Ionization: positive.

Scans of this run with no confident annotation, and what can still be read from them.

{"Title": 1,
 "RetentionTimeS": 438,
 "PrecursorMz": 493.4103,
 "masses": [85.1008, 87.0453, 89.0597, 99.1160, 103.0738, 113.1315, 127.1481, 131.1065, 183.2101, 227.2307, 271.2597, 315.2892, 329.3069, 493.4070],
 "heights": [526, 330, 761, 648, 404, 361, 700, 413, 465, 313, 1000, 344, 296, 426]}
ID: Best ion formula, uncertain: C27H57O7+. This scan alone may not settle the call.

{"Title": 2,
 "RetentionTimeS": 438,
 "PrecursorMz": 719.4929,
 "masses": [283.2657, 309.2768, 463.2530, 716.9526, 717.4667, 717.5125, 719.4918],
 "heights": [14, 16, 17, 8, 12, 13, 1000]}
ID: Best ion formula, uncertain: C36H72NaO12+. This scan alone may not settle the call.

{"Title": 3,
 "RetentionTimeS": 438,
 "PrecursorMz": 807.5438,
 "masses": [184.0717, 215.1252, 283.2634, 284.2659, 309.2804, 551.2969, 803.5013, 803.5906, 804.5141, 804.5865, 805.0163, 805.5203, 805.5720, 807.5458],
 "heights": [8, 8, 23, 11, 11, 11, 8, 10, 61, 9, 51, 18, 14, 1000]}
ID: Best ion formula, uncertain: C40H80NaO14+. This ion alone may not settle the call.

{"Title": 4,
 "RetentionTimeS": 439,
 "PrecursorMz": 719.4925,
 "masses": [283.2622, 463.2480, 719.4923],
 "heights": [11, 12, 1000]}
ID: Best ion formula, uncertain: C36H72NaO12+. This scan alone may not settle the call.

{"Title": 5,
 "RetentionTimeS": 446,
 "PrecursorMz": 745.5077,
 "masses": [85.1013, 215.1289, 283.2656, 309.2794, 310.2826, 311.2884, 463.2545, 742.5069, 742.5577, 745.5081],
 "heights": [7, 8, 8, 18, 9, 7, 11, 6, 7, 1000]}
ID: Best ion formula, uncertain: C38H74NaO12+. This scan alone may not settle the call.

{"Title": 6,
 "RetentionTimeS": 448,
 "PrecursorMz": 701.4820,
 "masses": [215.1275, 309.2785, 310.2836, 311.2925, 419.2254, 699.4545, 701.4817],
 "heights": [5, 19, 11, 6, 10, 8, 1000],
 "ion": ["C11H19O4+", "C20H37O2+", "", "C20H39O2+", "", "", "C36H70NaO11+ precursor"]}
ID: [M+Na]+ of C36H70O11; a weak lead is CCCCCCCCC=CCCCCCCCC(=O)OCCOCCOCCOCCOCCOCCOCCOCCOCCO or something close to it.
Structure candidates for C36H70O11 [M+Na]+, most likely first: 64% CCCCCCCCC=CCCCCCCCC(=O)OCCOCCOCCOCCOCCOCCOCCOCCOCCO; 36% none of these

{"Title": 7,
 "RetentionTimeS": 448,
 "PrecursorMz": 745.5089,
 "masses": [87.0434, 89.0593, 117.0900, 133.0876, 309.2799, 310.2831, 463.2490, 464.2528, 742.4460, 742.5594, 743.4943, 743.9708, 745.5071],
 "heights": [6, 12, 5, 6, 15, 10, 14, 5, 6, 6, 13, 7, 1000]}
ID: Composition C38H74NaO12+; not identified further. This scan alone may not settle the call.

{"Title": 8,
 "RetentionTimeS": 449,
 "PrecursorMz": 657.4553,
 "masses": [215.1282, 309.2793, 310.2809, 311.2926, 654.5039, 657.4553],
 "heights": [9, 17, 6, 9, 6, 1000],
 "ion": ["C11H19O4+", "C20H37O2+", "", "C20H39O2+", "", "C34H66NaO10+ precursor"]}
ID: [M+Na]+ of C34H66O10; a weak lead is CCCCCCCCC=CCCCCCCCC(=O)OCCOCCOCCOCCOCCOCCOCCOCCO or something close to it.
Structure candidates for C34H66O10 [M+Na]+, most likely first: 63% CCCCCCCCC=CCCCCCCCC(=O)OCCOCCOCCOCCOCCOCCOCCOCCO; 37% none of these

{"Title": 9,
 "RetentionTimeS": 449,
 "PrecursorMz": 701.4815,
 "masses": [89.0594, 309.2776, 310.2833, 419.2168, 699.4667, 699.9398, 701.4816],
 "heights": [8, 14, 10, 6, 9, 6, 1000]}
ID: [M+Na]+ of C36H70O11; a weak lead is CCCCCCCCC=CCCCCCCCC(=O)OCCOCCOCCOCCOCCOCCOCCOCCOCCO or something close to it.

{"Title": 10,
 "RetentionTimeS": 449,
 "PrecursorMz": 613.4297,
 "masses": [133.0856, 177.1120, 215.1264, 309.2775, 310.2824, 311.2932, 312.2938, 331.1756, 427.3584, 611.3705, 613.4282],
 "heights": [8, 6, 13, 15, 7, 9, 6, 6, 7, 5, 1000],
 "ion": ["", "", "C11H19O4+", "C20H37O2+", "", "C20H39O2+", "", "C16H27O7+", "", "", "C32H62NaO9+ precursor"]}
ID: Ion C32H62NaO9+, likely [M+Na]+ of C32H62O9; structure open.
Structure candidates for C32H62O9 [M+Na]+, most likely first: 15% CCCCCCCCC=CCCCCCCCC(=O)OCCOCCOCCOCCOCCOCCOCCO (in silico); 12% CCCCCCCCC=CCCCCCCCCOCCOCC(OCCO)C1OCC(OCCO)C1OCCO; 73% none of these

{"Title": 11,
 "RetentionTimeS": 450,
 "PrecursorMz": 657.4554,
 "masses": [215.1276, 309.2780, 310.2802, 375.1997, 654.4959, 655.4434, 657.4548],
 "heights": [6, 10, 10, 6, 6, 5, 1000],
 "ion": ["C11H19O4+", "C20H37O2+", "", "", "", "", "C34H66NaO10+ precursor"]}
ID: [M+Na]+ of C34H66O10; a weak lead is CCCCCCCCC=CCCCCCCCC(=O)OCCOCCOCCOCCOCCOCCOCCOCCO or something close to it.
Structure candidates for C34H66O10 [M+Na]+, most likely first: 59% CCCCCCCCC=CCCCCCCCC(=O)OCCOCCOCCOCCOCCOCCOCCOCCO; 41% none of these

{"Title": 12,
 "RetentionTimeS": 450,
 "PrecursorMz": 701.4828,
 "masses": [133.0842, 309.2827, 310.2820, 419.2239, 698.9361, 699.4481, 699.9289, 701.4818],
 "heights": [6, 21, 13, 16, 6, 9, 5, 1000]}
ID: Best ion formula, uncertain: C36H70NaO11+. This scan alone may not settle the call.

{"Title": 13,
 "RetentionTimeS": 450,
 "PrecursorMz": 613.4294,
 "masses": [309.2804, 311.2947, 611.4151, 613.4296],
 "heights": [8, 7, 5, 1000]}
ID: Best ion formula, uncertain: C32H62NaO9+. This scan alone may not settle the call.

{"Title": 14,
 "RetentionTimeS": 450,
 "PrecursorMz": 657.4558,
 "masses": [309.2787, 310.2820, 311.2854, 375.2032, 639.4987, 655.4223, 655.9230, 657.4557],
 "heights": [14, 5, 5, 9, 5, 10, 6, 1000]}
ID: Best ion formula, uncertain: C34H66NaO10+. This scan alone may not settle the call.

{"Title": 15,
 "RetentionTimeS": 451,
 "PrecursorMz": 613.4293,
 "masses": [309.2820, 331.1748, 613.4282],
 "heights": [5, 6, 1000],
 "ion": ["", "C16H27O7+", "C32H62NaO9+ precursor"]}
ID: Ion C32H62NaO9+, likely [M+Na]+ of C32H62O9; structure open. Likely class: Fatty Acyls. This ion alone may not settle the call.

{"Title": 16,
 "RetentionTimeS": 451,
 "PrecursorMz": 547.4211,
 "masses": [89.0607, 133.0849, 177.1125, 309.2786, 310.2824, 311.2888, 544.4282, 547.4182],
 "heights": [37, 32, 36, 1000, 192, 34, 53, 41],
 "ion": ["", "", "", "C20H37O2+", "", "", "", "C30H59O8+ precursor"]}
ID: [M+H]+ of C30H58O8; a weak lead is CCCCCCCCC=CCCCCCCCC(=O)OCCOCCOCCOCCOCCOCCO or something close to it. Likely class: Fatty Acyls.
Structure candidates for C30H58O8 [M+H]+, most likely first: 54% CCCCCCCCC=CCCCCCCCC(=O)OCCOCCOCCOCCOCCOCCO; 46% none of these

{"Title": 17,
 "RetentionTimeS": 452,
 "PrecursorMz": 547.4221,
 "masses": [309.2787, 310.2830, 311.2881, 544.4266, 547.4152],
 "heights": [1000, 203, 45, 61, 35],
 "ion": ["C20H37O2+", "", "", "", "C30H59O8+ precursor"]}
ID: [M+H]+ of C30H58O8; a weak lead is CCCCCCCCC=CCCCCCCCC(=O)OCCOCCOCCOCCOCCOCCO or something close to it. Likely class: Fatty Acyls.
Structure candidates for C30H58O8 [M+H]+, most likely first: 54% CCCCCCCCC=CCCCCCCCC(=O)OCCOCCOCCOCCOCCOCCO; 46% none of these

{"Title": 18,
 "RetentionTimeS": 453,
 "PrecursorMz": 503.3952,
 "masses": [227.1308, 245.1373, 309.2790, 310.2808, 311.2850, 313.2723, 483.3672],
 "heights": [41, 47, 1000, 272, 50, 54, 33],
 "ion": ["", "C12H21O5+", "C20H37O2+ (C8H18O5 lost)", "", "", "C19H37O3+ (C9H18O4 lost)", ""]}
ID: Ion C28H55O7+, likely [M+H]+ of C28H54O7; structure open. This ion alone may not settle the call.

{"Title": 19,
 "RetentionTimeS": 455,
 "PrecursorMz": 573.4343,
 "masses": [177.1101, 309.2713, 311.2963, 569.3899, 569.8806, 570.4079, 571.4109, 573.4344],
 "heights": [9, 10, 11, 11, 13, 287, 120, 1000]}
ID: Best ion formula, uncertain: C32H61O8+. This scan alone may not settle the call.

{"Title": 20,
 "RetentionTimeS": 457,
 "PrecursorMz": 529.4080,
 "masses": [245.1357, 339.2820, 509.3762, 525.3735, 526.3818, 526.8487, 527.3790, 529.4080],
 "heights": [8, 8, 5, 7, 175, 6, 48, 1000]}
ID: Best ion formula, uncertain: C28H58NaO7+. This ion alone may not settle the call.

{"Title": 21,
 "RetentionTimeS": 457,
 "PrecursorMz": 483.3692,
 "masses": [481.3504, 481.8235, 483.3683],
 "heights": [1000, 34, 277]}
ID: Best ion formula, uncertain: C28H51O6+. This scan alone may not settle the call.

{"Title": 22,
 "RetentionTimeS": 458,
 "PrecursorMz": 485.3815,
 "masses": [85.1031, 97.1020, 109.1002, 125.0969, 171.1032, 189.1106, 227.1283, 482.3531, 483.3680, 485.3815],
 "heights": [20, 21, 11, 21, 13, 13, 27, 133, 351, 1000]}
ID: Best ion formula, uncertain: C26H54NaO6+. This scan alone may not settle the call.

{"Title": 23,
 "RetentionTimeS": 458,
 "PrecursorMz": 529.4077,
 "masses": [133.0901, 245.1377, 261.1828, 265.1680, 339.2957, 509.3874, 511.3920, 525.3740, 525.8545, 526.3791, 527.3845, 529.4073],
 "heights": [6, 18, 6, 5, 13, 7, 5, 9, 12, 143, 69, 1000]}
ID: Best ion formula, uncertain: C28H58NaO7+. This ion alone may not settle the call.

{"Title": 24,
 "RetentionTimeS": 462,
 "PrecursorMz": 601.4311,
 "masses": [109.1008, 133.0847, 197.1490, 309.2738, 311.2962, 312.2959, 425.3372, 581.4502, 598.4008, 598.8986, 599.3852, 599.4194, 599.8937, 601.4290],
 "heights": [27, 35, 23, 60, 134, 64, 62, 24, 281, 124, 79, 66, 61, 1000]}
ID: Small ions: 109.1008 C8H13+. No confident formula. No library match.

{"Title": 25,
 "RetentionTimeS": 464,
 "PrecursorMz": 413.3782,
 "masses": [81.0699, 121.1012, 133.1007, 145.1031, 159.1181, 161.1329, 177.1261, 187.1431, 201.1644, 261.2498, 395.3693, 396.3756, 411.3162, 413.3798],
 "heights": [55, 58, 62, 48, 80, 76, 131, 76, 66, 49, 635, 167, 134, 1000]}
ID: Small ions: 133.1007 C10H13+, 121.1012 C9H13+, 81.0699 C6H9+. No confident formula. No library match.

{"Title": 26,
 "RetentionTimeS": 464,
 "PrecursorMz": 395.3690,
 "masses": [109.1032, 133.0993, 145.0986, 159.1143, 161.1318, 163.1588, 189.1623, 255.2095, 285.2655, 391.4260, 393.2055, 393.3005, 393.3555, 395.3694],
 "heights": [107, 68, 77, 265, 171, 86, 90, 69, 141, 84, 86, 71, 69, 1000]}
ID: Small ions: 161.1318 C12H17+. No confident formula. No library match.

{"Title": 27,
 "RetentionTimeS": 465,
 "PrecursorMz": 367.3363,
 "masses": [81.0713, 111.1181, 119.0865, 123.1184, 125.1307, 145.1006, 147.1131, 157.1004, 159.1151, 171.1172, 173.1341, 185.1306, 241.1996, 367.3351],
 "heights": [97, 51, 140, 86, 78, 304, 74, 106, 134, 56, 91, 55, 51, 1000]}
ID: Composition C27H43+; not identified further.

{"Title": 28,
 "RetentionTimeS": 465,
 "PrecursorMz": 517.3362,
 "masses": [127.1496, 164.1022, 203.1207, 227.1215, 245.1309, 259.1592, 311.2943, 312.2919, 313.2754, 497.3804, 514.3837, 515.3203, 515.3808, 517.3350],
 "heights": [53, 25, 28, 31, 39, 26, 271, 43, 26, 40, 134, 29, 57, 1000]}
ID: Best ion formula, uncertain: C27H49O9+. This scan alone may not settle the call.

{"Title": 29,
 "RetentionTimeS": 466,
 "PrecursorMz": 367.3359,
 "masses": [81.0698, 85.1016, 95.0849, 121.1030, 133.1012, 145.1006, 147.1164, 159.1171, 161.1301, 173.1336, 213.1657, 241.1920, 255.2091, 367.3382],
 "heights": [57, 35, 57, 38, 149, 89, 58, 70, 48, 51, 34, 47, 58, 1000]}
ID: Tentative formulas, best first: C27H43+ (60% of fragment height). Under C27H43+: fragments: 255.2091 C19H27+, 159.1171 C12H15+, 147.1164 C11H15+, 145.1006 C11H13+, 133.1012 C10H13+, 95.0849 C7H11+, 85.1016 C6H13+, 81.0698 C6H9+. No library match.
